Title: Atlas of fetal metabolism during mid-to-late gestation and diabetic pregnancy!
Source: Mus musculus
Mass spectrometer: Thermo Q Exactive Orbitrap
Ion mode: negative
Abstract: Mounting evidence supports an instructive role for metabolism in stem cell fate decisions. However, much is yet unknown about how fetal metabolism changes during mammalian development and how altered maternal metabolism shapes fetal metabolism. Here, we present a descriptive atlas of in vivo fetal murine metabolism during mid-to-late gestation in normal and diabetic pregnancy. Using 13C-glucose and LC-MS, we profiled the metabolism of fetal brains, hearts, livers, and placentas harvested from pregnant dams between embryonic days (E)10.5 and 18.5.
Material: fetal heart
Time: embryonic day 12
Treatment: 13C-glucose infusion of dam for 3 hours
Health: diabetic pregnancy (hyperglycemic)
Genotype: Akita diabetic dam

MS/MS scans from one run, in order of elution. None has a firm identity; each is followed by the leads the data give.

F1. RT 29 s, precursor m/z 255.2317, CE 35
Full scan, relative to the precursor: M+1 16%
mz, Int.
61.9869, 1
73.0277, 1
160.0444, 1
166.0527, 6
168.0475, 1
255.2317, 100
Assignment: Best ion formula, uncertain: C16H31O2-.

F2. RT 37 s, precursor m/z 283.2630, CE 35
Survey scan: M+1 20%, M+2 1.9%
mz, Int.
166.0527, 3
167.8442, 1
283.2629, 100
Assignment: Ion formula C18H35O2-; adduct and structure open. A better scan would help confirm this.

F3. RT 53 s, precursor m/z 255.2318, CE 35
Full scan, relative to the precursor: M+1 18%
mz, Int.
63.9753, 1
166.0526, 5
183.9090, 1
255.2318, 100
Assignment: Best ion formula, uncertain: C16H31O2-.

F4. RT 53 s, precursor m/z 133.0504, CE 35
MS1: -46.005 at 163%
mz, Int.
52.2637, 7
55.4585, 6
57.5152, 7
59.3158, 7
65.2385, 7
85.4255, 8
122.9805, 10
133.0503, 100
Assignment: Best ion formula, uncertain: C5H9O4-. A better scan would help confirm this.

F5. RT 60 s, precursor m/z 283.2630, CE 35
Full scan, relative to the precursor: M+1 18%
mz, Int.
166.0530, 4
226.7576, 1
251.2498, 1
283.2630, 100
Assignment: Best ion formula, uncertain: C18H35O2-.

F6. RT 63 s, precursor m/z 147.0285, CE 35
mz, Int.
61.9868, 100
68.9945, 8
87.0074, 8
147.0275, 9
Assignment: Best ion formula, uncertain: C5H7O5-. A better scan would help confirm this. Much of the strong signal is not assigned to this ion. The spectrum may be mixed.

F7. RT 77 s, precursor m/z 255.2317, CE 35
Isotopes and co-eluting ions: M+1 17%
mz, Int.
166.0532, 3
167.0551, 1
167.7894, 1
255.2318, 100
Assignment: Best ion formula, uncertain: C16H31O2-.

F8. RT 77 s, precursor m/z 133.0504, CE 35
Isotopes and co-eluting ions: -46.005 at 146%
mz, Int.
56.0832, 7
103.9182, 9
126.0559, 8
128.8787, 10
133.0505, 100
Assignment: Best ion formula, uncertain: C5H9O4-.
